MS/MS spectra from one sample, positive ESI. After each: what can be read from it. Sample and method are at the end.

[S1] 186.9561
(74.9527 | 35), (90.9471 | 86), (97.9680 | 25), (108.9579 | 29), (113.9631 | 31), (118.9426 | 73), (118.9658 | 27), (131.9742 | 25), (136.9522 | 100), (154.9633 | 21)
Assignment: Likely inorganic or metal-containing ion. Confidence 0.80. RT 12 s.

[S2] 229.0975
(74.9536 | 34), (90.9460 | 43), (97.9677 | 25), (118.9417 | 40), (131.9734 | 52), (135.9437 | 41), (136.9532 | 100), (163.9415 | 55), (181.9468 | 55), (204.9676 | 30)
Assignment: Likely inorganic or metal-containing ion. Confidence 0.80. RT 13 s.

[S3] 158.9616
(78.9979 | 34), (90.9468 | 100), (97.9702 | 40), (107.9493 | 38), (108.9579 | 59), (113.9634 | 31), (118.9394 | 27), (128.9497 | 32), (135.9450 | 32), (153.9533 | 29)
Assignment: Likely inorganic or metal-containing ion. Confidence 0.80. RT 13 s.

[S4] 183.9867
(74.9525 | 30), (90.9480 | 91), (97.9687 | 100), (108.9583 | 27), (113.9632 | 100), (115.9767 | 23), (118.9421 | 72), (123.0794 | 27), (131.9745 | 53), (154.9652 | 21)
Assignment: Likely inorganic or metal-containing ion. Confidence 0.80. RT 14 s.

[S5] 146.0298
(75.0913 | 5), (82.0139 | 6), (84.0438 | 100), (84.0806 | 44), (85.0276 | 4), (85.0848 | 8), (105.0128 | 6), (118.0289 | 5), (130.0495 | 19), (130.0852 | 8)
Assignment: Unknown. RT 17 s.

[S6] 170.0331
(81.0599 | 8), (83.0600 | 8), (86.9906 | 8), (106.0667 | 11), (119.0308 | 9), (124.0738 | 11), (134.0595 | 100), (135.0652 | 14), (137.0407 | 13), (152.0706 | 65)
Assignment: Best ion formula, uncertain: C4H9KN3O2+. Another ion of the same compound would help confirm this. Some main peaks are unassigned, so the spectrum may be mixed. RT 19 s.

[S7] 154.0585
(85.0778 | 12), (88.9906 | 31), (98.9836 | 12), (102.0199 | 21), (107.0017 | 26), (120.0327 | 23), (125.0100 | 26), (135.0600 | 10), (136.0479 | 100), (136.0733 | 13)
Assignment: Ion C4H9N3NaO2+, likely [M+Na]+ of C4H9N3O2; structure open. Some main peaks are unassigned, so the spectrum may be mixed. RT 19 s.

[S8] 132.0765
(86.0973 | 2), (87.0545 | 13) "C3H7N2O+ (loss of CH3NO)", (87.0792 | 6), (90.0545 | 100) "C3H8NO2+ (loss of CH2N2)", (91.0568 | 3), (102.0915 | 2), (114.0658 | 5) "C4H8N3O+ (loss of H2O)", (115.0496 | 2), (123.0136 | 2), (132.0764 | 69) "C4H10N3O2+ precursor"
Assignment: Likely Creatine, CN(CC(=O)O)C(=N)N (C4H9N3O2, [M+H]+). Likely class: Carboxylic acids and derivatives. Confidence 0.86. RT 19 s.
Ranked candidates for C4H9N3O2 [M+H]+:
Creatine, CN(CC(=O)O)C(=N)N: 86%
something else: 14%

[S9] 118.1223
(86.9593 | 5), (90.0907 | 11) "C4H12NO+ (loss of C2H4)", (100.1115 | 85) "C6H14N+ (loss of H2O)", (101.1159 | 6), (109.8718 | 3), (112.9815 | 6), (118.1232 | 100) "C6H16NO+ precursor"
Assignment: Tentatively N,N-Diethylethanolamine, CCN(CC)CCO (C6H15NO, [M+H]+). Confidence 0.59. RT 20 s.
Ranked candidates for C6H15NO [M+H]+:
N,N-Diethylethanolamine, CCN(CC)CCO: 59%
something else: 41%

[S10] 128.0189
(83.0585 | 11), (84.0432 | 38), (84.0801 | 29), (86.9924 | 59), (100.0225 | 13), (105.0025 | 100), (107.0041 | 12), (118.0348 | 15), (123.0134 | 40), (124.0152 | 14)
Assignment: Likely magnesium adduct ion: MgC3H6NO3+. A better scan would help confirm this. Confidence 0.65. RT 20 s.

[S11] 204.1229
(84.0800 | 3), (85.0278 | 100) "C4H5O2+", (86.0279 | 3), (138.9652 | 3), (144.1017 | 9) "C7H14NO2+ (loss of C2H4O2)", (156.9746 | 5), (174.9863 | 18), (175.9875 | 3), (198.0018 | 4), (204.1220 | 26) "C9H18NO4+ precursor"
Assignment: Composition C9H18NO4+; not identified further. A better scan would help confirm this. Confidence 0.98. RT 21 s.

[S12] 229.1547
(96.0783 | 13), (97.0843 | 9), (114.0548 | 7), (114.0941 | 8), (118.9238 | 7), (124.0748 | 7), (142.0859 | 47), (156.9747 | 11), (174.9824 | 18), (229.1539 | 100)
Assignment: Best ion formula, uncertain: C11H21N2O3+. RT 22 s.

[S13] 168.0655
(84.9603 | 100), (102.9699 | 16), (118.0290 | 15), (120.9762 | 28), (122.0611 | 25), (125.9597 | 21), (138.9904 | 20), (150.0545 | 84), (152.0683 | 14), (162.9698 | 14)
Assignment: Ion C8H10NO3+, likely [M+H]+ of C8H9NO3; structure open. Some main peaks are unassigned, so the spectrum may be mixed. RT 26 s.

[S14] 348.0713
(97.0300 | 11), (119.0316 | 8), (136.0614 | 100) "C5H6N5+", (136.1095 | 5), (137.0439 | 10), (161.0128 | 4), (172.9547 | 5), (192.1114 | 4), (254.9044 | 5), (262.8926 | 4)
Assignment: Likely adenosine 5'-monophosphate, Nc1ncnc2c1ncn2C1OC(COP(=O)(O)O)C(O)C1O or a close isomer (C10H14N5O7P, [M+H]+). Confidence 0.88. RT 27 s.
Ranked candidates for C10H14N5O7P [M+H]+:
adenosine 5'-monophosphate, Nc1ncnc2c1ncn2C1OC(COP(=O)(O)O)C(O)C1O: 26%
2'-Adenylic acid, Nc1ncnc2c1ncn2C1OC(CO)C(O)C1OP(=O)(O)O: 10%
N=c1ncn(C2OC(COP(=O)(O)O)C(O)C2O)c2nc[nH]c12: 5%
Alpha-adenosine monophosphate, Nc1ncnc2ncn(C3OC(COP(=O)(O)O)C(O)C3O)c12: 4%
3'-AMP, Nc1ncnc2c1ncn2C1OC(CO)C(OP(=O)(O)O)C1O: 3%
something else: 52%

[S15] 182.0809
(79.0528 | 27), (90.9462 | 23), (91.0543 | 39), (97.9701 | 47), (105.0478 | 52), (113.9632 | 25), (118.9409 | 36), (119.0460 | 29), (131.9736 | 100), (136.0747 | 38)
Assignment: Ion C9H12NO3+, likely [M+H]+ of C9H11NO3; structure open. Some main peaks are unassigned, so the spectrum may be mixed. RT 29 s.

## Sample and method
Organism: Mus musculus
Instrument: maXis
Health: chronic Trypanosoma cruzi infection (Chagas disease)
Material: heart tissue
Data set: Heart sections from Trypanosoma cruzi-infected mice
